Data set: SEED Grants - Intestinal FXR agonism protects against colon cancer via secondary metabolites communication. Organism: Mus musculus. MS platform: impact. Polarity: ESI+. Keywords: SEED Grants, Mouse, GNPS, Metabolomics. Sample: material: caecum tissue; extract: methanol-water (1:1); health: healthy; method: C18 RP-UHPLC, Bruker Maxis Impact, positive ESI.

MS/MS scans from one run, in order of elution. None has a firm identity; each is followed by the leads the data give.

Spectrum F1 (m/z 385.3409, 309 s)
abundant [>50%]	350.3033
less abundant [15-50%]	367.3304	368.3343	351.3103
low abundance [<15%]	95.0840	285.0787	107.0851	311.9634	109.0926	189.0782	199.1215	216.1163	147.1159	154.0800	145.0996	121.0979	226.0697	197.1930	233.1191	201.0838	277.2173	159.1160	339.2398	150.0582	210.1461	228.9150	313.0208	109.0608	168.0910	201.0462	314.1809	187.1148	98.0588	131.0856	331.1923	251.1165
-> Ion formula probably C22H45N2O3+. Estimated probability 0.57.
Peak formulas, by exact mass: 367.3304 = C22H43N2O2+ loss of H2O | 350.3033 = C22H40NO2+ loss of H2O + NH3 | 159.1160 = C12H15+ | 147.1159 = C11H15+ | 145.0996 = C11H13+ | 131.0856 = C10H11+ | 109.0608 = C2H9N2O3+ | 107.0851 = C8H11+ | 98.0588 = C5H8NO+

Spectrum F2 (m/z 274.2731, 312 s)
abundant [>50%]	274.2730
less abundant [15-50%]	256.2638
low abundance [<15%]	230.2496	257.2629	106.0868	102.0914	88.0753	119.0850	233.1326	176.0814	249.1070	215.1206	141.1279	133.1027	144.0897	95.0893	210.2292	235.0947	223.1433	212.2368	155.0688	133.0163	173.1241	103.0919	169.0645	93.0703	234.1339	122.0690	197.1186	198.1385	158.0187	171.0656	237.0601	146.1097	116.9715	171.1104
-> Ion formula C16H36NO2+; adduct and structure open. Estimated probability 0.97.
Peak formulas, by exact mass: 274.2730 = C16H36NO2+ (precursor) | 256.2638 = C16H34NO+ loss of H2O | 212.2368 = C14H30N+ loss of C2H6O2 | 102.0914 = C5H12NO+ | 93.0703 = C7H9+ | 88.0753 = C4H10NO+
Structure candidates, most likely first: Palmitic acid, CCCCCCCCCCCCCCCC(=O)O as [M+NH4]+ 28% | Lauryldiethanolamine, CCCCCCCCCCCCN(CCO)CCO as [M+H]+ 12% | something else 60%

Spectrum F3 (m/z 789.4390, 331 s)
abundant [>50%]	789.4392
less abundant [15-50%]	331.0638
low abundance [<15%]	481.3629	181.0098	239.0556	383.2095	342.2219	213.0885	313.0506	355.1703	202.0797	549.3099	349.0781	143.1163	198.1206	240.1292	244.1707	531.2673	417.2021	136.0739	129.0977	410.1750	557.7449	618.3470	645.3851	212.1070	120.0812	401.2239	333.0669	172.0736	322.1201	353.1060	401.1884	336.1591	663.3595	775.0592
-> Ion formula C41H66NaO13+; adduct and structure open. A better scan would help confirm this. Estimated probability 0.93.
Peak formulas, by exact mass: 789.4392 = C41H66NaO13+ (precursor) | 645.3851 = C33H57O12+ | 481.3629 = C30H50NaO3+ | 401.1884 = C30H25O+ | 355.1703 = C16H28NaO7+ | 353.1060 = C13H21O11+ | 313.0506 = C11H14NaO9+ | 213.0885 = C12H14NaO2+ | 181.0098 = C6H6NaO5+

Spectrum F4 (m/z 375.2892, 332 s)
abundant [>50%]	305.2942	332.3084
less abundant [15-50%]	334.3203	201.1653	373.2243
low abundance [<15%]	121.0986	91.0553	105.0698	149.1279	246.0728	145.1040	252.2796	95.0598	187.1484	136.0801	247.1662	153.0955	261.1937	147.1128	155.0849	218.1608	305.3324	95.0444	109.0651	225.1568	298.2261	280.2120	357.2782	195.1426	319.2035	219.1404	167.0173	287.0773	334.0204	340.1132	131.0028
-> Ion formula probably C24H39O3+. Some main peaks are unassigned, so the spectrum may be mixed.

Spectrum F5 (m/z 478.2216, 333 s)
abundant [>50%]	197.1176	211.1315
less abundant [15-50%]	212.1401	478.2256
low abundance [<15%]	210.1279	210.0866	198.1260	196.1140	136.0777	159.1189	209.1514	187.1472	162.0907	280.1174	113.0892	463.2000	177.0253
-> Candidate ion formulas, none certain: C23H37NNaO6S+ 0.10. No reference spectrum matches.

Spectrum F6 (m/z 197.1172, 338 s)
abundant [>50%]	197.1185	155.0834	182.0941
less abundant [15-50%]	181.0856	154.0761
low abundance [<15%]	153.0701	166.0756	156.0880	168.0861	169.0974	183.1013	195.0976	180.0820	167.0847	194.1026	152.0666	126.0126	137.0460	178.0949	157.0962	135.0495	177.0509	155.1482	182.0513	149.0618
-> Mass differences fit CH5N to 166.0756. Formula: undetermined. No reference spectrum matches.

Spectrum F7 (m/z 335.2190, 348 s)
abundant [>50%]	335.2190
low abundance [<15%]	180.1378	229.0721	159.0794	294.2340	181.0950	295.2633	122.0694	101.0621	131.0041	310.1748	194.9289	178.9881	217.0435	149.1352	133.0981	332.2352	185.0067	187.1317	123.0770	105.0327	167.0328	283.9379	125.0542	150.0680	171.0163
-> Ion formula probably C20H31O4+. A better scan would help confirm this.

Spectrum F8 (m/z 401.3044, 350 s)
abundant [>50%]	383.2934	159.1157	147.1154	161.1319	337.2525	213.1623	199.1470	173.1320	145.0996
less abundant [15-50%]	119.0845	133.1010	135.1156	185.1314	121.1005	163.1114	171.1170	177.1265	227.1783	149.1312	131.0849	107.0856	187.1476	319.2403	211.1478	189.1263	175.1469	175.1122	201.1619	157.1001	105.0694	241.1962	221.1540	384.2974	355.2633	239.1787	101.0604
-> [M+H-2H2O]+ of C26H44O5; best candidate, uncertain: CCOC(=O)CCC(C)C1CCC2C3C(O)C(O)C4CC(O)CCC4(C)C3CCC12C. Class: Steroids and steroid derivatives. Estimated probability 0.54.
Peak formulas, by exact mass: 383.2934 = C26H39O2+ loss of H2O | 355.2633 = C24H35O2+ loss of C2H6O | 337.2525 = C24H33O+ loss of C2H8O2 | 319.2403 = C24H31+ loss of C2H10O3 | 239.1787 = C18H23+ | 227.1783 = C17H23+ | 213.1623 = C16H21+ | 211.1478 = C16H19+ | 201.1619 = C15H21+ | 199.1470 = C15H19+ | 189.1263 = C13H17O+ | 187.1476 = C14H19+ | 185.1314 = C14H17+ | 177.1265 = C12H17O+ | 175.1469 = C13H19+ | 173.1320 = C13H17+ | 171.1170 = C13H15+ | 163.1114 = C11H15O+ | 161.1319 = C12H17+ | 159.1157 = C12H15+ | 157.1001 = C12H13+ | 149.1312 = C11H17+ | 147.1154 = C11H15+ | 135.1156 = C10H15+ | 133.1010 = C10H13+ | 131.0849 = C10H11+ | 121.1005 = C9H13+ | 119.0845 = C9H11+ | 107.0856 = C8H11+ | 105.0694 = C8H9+
Structure candidates, most likely first: CCOC(=O)CCC(C)C1CCC2C3C(O)C(O)C4CC(O)CCC4(C)C3CCC12C as [M+H-2H2O]+ 54% | CCOC(=O)CCC(C)C1CCC2C3C=CC4=CC(O)CCC4(C)C3CCC12C as [M+H]+ 4% | something else 42%

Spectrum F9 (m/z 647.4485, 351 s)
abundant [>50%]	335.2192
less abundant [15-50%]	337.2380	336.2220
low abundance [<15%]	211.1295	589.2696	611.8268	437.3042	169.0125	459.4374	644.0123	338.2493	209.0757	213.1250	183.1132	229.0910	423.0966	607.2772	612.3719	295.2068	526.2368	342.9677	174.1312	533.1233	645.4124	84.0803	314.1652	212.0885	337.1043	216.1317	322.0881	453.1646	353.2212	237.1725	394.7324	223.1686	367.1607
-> Ion formula probably C36H64NaO8+. Estimated probability 0.60.
Peak formulas, by exact mass: 459.4374 = C28H59O4+ | 229.0910 = C7H17O8+ | 223.1686 = C14H23O2+ | 213.1250 = C13H18NaO+ | 211.1295 = C10H20NaO3+ | 169.0125 = C7H5O5+

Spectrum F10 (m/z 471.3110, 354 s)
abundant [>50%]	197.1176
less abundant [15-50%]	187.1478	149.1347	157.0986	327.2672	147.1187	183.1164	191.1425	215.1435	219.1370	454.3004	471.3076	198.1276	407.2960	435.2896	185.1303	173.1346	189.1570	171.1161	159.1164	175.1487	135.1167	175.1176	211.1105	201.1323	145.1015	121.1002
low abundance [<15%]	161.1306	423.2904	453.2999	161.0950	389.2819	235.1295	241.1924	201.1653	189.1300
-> Ion formula probably C29H43O5+. A better scan would help confirm this.

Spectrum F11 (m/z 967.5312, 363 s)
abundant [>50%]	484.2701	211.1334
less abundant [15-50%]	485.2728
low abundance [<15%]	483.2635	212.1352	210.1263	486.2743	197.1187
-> Tentatively the lipid LPS 15:0 (C21H42NO9P, [2M+H]+). Another ion of the same compound would help confirm this. Estimated probability 0.53.
Peak formulas, by exact mass: 210.1263 = C15H16N+

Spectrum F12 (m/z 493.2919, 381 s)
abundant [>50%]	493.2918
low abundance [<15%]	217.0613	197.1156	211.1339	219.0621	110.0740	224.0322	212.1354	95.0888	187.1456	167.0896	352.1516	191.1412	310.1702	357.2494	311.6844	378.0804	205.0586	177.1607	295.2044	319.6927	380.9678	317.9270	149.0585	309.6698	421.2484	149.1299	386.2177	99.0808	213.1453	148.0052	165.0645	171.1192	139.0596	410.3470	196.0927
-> Ion formula probably C29H42NaO5+. Another ion of the same compound would help confirm this.

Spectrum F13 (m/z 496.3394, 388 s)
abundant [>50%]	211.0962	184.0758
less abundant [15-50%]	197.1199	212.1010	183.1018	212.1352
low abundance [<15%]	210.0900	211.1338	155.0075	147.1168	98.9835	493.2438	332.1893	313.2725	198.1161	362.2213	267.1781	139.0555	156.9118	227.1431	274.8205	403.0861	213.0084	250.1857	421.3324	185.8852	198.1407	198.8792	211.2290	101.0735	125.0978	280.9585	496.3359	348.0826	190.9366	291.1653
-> Ion formula probably C24H51NO7P+. Estimated probability 0.72.
Peak formulas, by exact mass: 496.3359 = C24H51NO7P+ (precursor) | 313.2725 = C19H37O3+ | 227.1431 = C16H19O+ | 211.1338 = C15H17N+• | 211.0962 = C11H15O4+ | 197.1199 = C14H15N+• | 184.0758 = C12H10NO+ | 147.1168 = C11H15+ | 98.9835 = H4O4P+

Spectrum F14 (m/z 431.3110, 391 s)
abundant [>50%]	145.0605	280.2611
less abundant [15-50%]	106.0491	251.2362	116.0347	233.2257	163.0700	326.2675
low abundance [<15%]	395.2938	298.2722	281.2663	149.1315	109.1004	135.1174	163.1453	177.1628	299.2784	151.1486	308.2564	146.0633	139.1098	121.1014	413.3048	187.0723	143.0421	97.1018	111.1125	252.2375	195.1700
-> [M+H]+ of C22H42N2O6; a weak lead is N-3-hydroxy-13-methyl-hexadecanoyl glycyl-serine, CC(C)CCCCCCCCCCCC(O)CC(=O)NCC(=O)NC(CO)C(=O)O or something close to it. Class: Carboxylic acids and derivatives. Estimated probability 0.64.
Peak formulas, by exact mass: 326.2675 = C19H36NO3+ | 308.2564 = C19H34NO2+ | 298.2722 = C18H36NO2+ | 280.2611 = C18H34NO+ | 251.2362 = C17H31O+ | 233.2257 = C17H29+ | 177.1628 = C13H21+ | 163.0700 = C5H11N2O4+ | 149.1315 = C11H17+ | 145.0605 = C5H9N2O3+ | 121.1014 = C9H13+ | 116.0347 = C4H6NO3+ | 109.1004 = C8H13+ | 106.0491 = C3H8NO3+
Structure candidates for C22H42N2O6 [M+H]+, most likely first: N-3-hydroxy-13-methyl-hexadecanoyl glycyl-serine, CC(C)CCCCCCCCCCCC(O)CC(=O)NCC(=O)NC(CO)C(=O)O 64% | CCCCCCCCCCCCCCC(O)CC(=O)NCC(=O)NC(CO)C(=O)O (in silico) 4% | something else 32%

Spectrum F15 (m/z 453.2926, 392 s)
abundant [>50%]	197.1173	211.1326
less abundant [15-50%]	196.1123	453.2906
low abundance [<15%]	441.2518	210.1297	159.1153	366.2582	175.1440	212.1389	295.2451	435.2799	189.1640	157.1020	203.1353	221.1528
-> [M+Na]+ of C22H42N2O6; a weak lead is N-3-hydroxy-13-methyl-hexadecanoyl glycyl-serine, CC(C)CCCCCCCCCCCC(O)CC(=O)NCC(=O)NC(CO)C(=O)O or something close to it. Class: Carboxylic acids and derivatives. Another ion of the same compound would help confirm this. Estimated probability 0.58.
Peak formulas, by exact mass: 453.2906 = C22H42N2NaO6+ (precursor) | 366.2582 = C19H37NNaO4+ loss of C3H5NO2 | 211.1326 = C12H19O3+ | 197.1173 = C11H17O3+ | 196.1123 = C14H14N+ | 159.1153 = C12H15+

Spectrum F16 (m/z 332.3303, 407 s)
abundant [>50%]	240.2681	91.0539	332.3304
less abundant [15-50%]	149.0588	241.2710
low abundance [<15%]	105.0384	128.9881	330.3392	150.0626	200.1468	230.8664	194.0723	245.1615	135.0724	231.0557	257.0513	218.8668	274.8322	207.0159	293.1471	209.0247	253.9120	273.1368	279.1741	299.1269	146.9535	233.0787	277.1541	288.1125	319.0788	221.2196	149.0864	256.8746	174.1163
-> [M]+ of C23H42N; a weak lead is Benzyl-dimethyl-tetradecylammonium, CCCCCCCCCCCCCC[N+](C)(C)Cc1ccccc1 or something close to it. Class: Benzene and substituted derivatives. A better scan would help confirm this. Estimated probability 0.52.
Peak formulas, by exact mass: 332.3304 = C23H42N+ (precursor) | 240.2681 = C16H34N+ loss of C7H8 | 91.0539 = C7H7+
Structure candidates, most likely first: Benzyl-dimethyl-tetradecylammonium, CCCCCCCCCCCCCC[N+](C)(C)Cc1ccccc1 as [M]+ 52% | N-benzylhexadecan-1-amine, CCCCCCCCCCCCCCCCNCc1ccccc1 as [M+H]+ 3% | Piptamine(antibiotic), CCCCCCCCCCCCCCCN(C)Cc1ccccc1 as [M+H]+ 3% | something else 42%
